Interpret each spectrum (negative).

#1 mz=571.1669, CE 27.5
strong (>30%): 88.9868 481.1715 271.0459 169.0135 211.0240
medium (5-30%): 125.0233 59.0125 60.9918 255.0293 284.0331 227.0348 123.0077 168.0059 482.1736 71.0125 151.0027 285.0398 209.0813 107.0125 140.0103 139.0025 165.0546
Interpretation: C25H31O15-; most likely C25H32O15 as [M-H]-. No structure assigned.

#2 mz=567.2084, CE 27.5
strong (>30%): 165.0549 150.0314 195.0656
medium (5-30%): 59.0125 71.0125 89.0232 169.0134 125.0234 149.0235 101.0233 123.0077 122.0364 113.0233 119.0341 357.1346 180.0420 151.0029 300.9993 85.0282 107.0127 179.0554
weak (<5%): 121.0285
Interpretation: By mass alone: 150.0314 C6H4N3O2-, 122.0364 C5H4N3O-.

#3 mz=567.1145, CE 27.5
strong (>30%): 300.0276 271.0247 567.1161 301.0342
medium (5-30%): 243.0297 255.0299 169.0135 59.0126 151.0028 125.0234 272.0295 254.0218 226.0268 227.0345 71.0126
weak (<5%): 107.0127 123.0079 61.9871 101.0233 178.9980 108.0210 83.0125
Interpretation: Tentatively O=C(OC1C(Oc2c(-c3ccc(O)c(O)c3)oc3cc(O)cc(O)c3c2=O)OC(CO)C(O)C1O)c1ccccc1 or a related isomer (C28H24O13, [M-H]-). (p = 0.53).
Fragment ions: m/z 169.0135 C7H5O5-; m/z 227.0345 C13H7O4-; m/z 243.0297 C13H7O5-; m/z 300.0276 C15H8O7-•; m/z 567.1161 precursor
Chance of each structure for C28H24O13 [M-H]-: O=C(OCC1OC(Oc2c(-c3ccc(O)c(O)c3)oc3cc(O)cc(O)c3c2=O)C(O)C(O)C1O)c1ccccc1 30%; O=C(OC1C(Oc2c(-c3ccc(O)c(O)c3)oc3cc(O)cc(O)c3c2=O)OC(CO)C(O)C1O)c1ccccc1 11%; O=C(OC1C(CO)OC(Oc2c(-c3ccc(O)c(O)c3)oc3cc(O)cc(O)c3c2=O)C(O)C1O)c1ccccc1 (in silico) 3%; none of these 56%

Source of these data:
Study organism: Triadica sebifera
Instrument: Q Exactive
Study: Reference metabolome of Triadica sebifera, several tissues, redundant spectra removed
